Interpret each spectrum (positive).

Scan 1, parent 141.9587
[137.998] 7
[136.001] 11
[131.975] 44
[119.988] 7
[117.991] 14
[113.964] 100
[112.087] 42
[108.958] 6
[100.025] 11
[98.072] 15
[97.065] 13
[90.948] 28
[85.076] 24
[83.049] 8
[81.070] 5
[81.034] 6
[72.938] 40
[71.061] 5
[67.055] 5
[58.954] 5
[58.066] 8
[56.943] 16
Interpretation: Reads as iron adduct ion (FeC3H4NO2+). Confidence 0.95. Elutes at 42 s.

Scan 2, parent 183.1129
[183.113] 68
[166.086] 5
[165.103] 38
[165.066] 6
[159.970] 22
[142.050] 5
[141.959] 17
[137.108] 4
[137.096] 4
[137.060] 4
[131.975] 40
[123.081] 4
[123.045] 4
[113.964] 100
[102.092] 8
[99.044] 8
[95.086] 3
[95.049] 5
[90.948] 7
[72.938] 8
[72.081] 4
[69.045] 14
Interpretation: Tentative composition C9H15N2O2+. This scan alone may not settle the call. Much of the strong signal is not assigned to this ion. Elutes at 41 s.

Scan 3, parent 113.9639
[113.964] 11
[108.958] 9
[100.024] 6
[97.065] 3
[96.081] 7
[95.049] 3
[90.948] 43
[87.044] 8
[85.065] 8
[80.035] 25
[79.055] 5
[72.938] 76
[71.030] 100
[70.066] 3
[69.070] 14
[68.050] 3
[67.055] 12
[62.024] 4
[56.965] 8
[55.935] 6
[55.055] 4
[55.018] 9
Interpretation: Reads as iron adduct ion (FeC2H4NO+). This scan alone may not settle the call. Confidence 0.95. Elutes at 43 s.

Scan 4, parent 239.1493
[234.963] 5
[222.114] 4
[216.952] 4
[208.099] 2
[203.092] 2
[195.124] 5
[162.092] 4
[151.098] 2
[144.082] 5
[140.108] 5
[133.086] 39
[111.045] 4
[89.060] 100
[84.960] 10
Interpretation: [M+H]+ of C10H22O6; probably pentaethylene glycol, OCCOCCOCCOCCOCCO or a near isomer. Class: Organooxygen compounds. Confidence 0.81. Elutes at 42 s.
Possible structures for C10H22O6 [M+H]+ (probability): pentaethylene glycol, OCCOCCOCCOCCOCCO (43%); not listed (57%)
Peak formulas, by exact mass: 195.124 C8H19O5+ loss of C2H4O; 133.086 C6H13O3+; 111.045 C6H7O2+; 89.060 C4H9O2+

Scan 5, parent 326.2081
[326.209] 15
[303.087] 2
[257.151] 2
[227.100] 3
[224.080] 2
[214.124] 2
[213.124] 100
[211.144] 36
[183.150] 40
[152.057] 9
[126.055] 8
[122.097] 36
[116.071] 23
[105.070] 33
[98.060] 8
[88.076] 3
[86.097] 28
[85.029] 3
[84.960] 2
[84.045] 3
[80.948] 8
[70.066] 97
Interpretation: [M+H]+ of C16H27N3O4; a weak lead is Ile-Pro-Pro, CCC(C)C(N)C(=O)N1CCCC1C(=O)N1CCCC1C(=O)O or something close to it. Class: Polypeptides. Confidence 0.54. Elutes at 43 s.
Possible structures for C16H27N3O4 [M+H]+ (probability): Ile-Pro-Pro, CCC(C)C(N)C(=O)N1CCCC1C(=O)N1CCCC1C(=O)O (54%); Leu-Pro-Pro, CC(C)CC(N)C(=O)N1CCCC1C(=O)N1CCCC1C(=O)O (13%); not listed (33%)
Peak formulas, by exact mass: 326.209 precursor; 213.124 C10H17N2O3+; 211.144 C11H19N2O2+; 183.150 C10H19N2O+; 126.055 C6H8NO2+; 122.097 C8H12N+; 116.071 C5H10NO2+; 105.070 C8H9+; 98.060 C5H8NO+; 86.097 C5H12N+; 70.066 C4H8N+

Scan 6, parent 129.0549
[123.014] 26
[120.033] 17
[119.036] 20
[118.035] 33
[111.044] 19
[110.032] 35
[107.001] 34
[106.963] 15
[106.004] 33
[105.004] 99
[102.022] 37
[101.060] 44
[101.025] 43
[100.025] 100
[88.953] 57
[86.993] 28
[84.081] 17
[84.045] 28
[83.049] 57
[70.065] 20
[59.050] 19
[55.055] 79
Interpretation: Precursor loses H2O to 111.044, CO to 101.060, CH2O2 to 83.049, C2H2O3 to 55.055. Low-mass fragments fit 84.045 C4H6NO+, 59.050 C3H7O+, 55.055 C4H7+. Elutes at 42 s.

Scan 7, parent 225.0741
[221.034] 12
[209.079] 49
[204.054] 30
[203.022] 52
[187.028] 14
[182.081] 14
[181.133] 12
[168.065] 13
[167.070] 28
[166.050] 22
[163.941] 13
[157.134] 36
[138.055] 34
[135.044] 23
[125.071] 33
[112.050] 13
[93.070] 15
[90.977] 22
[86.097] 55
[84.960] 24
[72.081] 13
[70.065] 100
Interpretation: Tentative composition C10H10N4NaO+. This ion alone may not settle the call. Much of the strong signal is not assigned to this ion. Elutes at 44 s.

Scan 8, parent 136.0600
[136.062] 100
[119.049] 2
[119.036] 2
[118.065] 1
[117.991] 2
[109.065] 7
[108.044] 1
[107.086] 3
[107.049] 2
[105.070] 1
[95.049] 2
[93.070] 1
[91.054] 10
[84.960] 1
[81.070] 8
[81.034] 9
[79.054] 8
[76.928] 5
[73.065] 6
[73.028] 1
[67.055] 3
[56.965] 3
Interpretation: Tentative composition C4H10NO4+. May be an in-source fragment. Elutes at 43 s.

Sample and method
Source given for the study: environmental samples
MS platform: Q Exactive
Preparation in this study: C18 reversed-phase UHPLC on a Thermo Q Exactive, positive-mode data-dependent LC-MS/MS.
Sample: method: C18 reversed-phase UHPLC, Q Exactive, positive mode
Title: EMP 500 Metabolomics
